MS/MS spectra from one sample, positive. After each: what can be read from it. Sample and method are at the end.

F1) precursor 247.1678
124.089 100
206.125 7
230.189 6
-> Best ion formula, uncertain: C12H19N6+. A better scan would help confirm this. Some main peaks are unassigned, so the spectrum may be mixed. It comes off at 449 s.

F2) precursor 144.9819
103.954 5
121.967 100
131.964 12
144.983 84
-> Likely inorganic or metal-containing ion. Confidence 0.80. It comes off at 451 s.

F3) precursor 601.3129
191.141 5 C11H20NaO+
201.129 5
259.034 13
315.098 11
316.091 6
499.232 4
527.248 14
545.245 10 C24H43NaO10P+ (C4H8 lost)
599.427 6
601.310 100 C28H51NaO10P+ precursor
-> Ion C28H51NaO10P+, likely [M+Na]+ of C28H51O10P; structure open. A better scan would help confirm this. Confidence 0.76. It comes off at 451 s.

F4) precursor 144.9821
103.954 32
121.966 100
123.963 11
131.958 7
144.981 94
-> Likely inorganic or metal-containing ion. Confidence 0.80. It comes off at 454 s.

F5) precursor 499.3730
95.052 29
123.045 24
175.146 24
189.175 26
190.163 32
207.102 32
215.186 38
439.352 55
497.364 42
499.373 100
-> Neutral losses: C2H4O2 to 439.352. Small ions: 123.045 C7H7O2+. It comes off at 455 s.

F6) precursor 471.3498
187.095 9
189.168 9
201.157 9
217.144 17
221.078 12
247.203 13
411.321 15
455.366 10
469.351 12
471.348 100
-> Best ion formula, uncertain: C30H47O4+. A better scan would help confirm this. It comes off at 455 s.

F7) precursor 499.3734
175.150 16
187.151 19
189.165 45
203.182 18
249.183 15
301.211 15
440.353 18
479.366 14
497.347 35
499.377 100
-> Best ion formula, uncertain: C32H51O4+. A better scan would help confirm this. Some main peaks are unassigned, so the spectrum may be mixed. It comes off at 457 s.

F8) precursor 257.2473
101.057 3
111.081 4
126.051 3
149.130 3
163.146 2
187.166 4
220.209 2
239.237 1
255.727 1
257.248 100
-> Ion C16H33O2+, likely [M+H]+ of C16H32O2; structure open. It comes off at 457 s.

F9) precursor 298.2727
95.086 7 C7H11+
97.105 3
136.117 4
163.152 6
239.238 32 C16H31O+ (C2H5NO lost)
257.247 100 C16H33O2+ (C2H3N lost)
258.251 19
275.261 12
-> Ion formula C18H36NO2+; adduct and structure open. A better scan would help confirm this. Confidence 0.93. It comes off at 459 s.

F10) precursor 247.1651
124.087 100 C6H10N3+ (C6H9N3 lost)
126.127 4
165.111 10
189.110 7
247.164 38 C12H19N6+ precursor
-> Best ion formula, uncertain: C12H19N6+. Confidence 0.74. It comes off at 460 s.

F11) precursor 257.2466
82.074 2
89.058 4
97.065 2 C6H9O+ (C10H24O lost)
103.074 11 C5H11O2+ (C11H22 lost)
171.093 2
173.148 2
177.164 1 C13H21+ (C3H12O2 lost)
219.207 2
239.235 2 C16H31O+ (H2O lost)
257.247 100 C16H33O2+ precursor
-> Ion C16H33O2+, likely [M+H]+ of C16H32O2; structure open. Likely class: Fatty Acyls. Confidence 0.89. It comes off at 461 s.
Structure candidates for C16H32O2 [M+H]+, most likely first: Ethyl myristate, CCCCCCCCCCCCCC(=O)OCC, p=13%; Methyl pentadecanoate, CCCCCCCCCCCCCCC(=O)OC, p=5%; Palmitic acid, CCCCCCCCCCCCCCCC(=O)O, p=4%; not listed, p=78%

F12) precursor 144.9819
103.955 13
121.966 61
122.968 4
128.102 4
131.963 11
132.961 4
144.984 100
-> Likely inorganic or metal-containing ion. Confidence 0.80. It comes off at 464 s.

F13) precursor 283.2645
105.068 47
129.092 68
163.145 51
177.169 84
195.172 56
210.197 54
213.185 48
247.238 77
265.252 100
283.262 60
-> Ion C18H35O2+, likely [M+H]+ of C18H34O2; structure open. Some main peaks are unassigned, so the spectrum may be mixed. It comes off at 464 s.

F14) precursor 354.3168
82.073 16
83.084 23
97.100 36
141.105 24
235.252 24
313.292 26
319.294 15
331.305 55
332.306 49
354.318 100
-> Small ions: 97.100 C7H13+. It comes off at 465 s.

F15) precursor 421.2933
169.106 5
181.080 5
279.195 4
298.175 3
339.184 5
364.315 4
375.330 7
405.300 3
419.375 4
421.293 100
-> Ion formula C23H42NaO5+; adduct and structure open. This ion alone may not settle the call. It comes off at 465 s.

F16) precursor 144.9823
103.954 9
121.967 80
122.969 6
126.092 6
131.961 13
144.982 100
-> Likely inorganic or metal-containing ion. Confidence 0.80. It comes off at 465 s.

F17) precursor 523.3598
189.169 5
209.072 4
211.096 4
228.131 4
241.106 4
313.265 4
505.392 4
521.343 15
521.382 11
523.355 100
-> Best ion formula, uncertain: C28H52NaO7+. A better scan would help confirm this. It comes off at 466 s.

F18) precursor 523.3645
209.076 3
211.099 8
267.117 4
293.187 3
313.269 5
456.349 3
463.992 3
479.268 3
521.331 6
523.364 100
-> Not annotated. It comes off at 467 s.

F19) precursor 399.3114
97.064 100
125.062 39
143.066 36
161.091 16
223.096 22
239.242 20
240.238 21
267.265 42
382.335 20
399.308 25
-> Best ion formula, uncertain: C23H43O5+. A better scan would help confirm this. Some main peaks are unassigned, so the spectrum may be mixed. It comes off at 467 s.

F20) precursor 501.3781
97.102 15 C7H13+
125.095 14 C8H13O+
227.129 100 C12H19O4+
228.127 15
245.139 71 C12H21O5+
246.143 12
313.276 77
314.281 16
483.367 58 C28H51O6+ (H2O lost)
484.365 17
-> Best ion formula, uncertain: C28H53O7+. It comes off at 468 s.

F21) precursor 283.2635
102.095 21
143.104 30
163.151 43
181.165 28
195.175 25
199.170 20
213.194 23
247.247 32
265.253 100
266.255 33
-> Neutral losses: H2O to 265.253. It comes off at 468 s.

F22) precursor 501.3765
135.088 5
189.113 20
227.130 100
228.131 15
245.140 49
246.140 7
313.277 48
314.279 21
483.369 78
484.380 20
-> Ion formula C28H53O7+; adduct and structure open. This ion alone may not settle the call. It comes off at 470 s.

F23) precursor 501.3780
125.095 24
227.124 47
228.133 25
243.135 11
245.136 50 C12H21O5+
246.142 15
313.271 32 C19H37O3+ (C9H16O4 lost)
483.368 100 C28H51O6+ (H2O lost)
484.386 14
499.370 31
-> Best ion formula, uncertain: C28H53O7+. This ion alone may not settle the call. Confidence 0.89. It comes off at 472 s.

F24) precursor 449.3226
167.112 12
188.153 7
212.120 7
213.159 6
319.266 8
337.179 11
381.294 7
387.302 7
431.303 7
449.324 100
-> Best ion formula, uncertain: C27H45O5+. A better scan would help confirm this. It comes off at 474 s.

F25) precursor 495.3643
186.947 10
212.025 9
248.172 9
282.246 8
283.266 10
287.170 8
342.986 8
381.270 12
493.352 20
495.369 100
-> Ion formula C27H52NaO6+; adduct and structure open. This ion alone may not settle the call. It comes off at 475 s.

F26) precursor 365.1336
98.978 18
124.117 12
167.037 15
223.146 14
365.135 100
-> Best ion formula, uncertain: C20H22NaO5+. A better scan would help confirm this. It comes off at 475 s.

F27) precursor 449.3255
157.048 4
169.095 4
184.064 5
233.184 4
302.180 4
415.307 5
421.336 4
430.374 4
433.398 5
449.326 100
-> Best ion formula, uncertain: C27H45O5+. A better scan would help confirm this. It comes off at 476 s.

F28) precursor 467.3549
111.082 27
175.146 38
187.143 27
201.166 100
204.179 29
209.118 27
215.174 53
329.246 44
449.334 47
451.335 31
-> Best ion formula, uncertain: C31H47O3+. A better scan would help confirm this. Some main peaks are unassigned, so the spectrum may be mixed. It comes off at 477 s.

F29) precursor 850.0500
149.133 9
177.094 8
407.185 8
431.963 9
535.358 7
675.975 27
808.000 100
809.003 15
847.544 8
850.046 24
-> Neutral losses: C3H6 to 808.000. Small ions: 149.133 C11H17+. It comes off at 478 s.

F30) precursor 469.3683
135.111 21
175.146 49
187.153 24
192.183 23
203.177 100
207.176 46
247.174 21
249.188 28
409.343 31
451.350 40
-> Ion formula C31H49O3+; adduct and structure open. A better scan would help confirm this. Some main peaks are unassigned, so the spectrum may be mixed. It comes off at 484 s.

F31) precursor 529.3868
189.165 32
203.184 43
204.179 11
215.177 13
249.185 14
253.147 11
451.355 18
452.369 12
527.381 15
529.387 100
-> Best ion formula, uncertain: C33H53O5+. A better scan would help confirm this. It comes off at 484 s.

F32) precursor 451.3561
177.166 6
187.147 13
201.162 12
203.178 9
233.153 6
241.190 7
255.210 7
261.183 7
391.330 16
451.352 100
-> No annotation. It comes off at 485 s.

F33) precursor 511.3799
163.151 25
177.163 41 C13H21+
189.160 33
191.180 32 C14H23+
203.179 100 C15H23+
204.180 27
253.195 32 C19H25+
391.337 27 C29H43+ (C4H8O4 lost)
451.355 80 C31H47O2+ (C2H4O2 lost)
511.379 26 C33H51O4+ precursor
-> Best ion formula, uncertain: C33H51O4+. Confidence 0.59. It comes off at 485 s.

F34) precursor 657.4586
213.111 65 C11H17O4+
227.127 88 C12H19O4+
231.121 22 C11H19O5+
383.206 100 C20H31O7+
384.217 22
401.214 61 C20H33O8+
469.341 24
483.372 35
639.457 28
640.446 38
-> Best ion formula, uncertain: C36H65O10+. It comes off at 486 s.

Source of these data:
Mass spectrometer: maXis
Run type: blank
Title: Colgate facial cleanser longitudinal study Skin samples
Keywords: Facial cleanser, skin, temporal
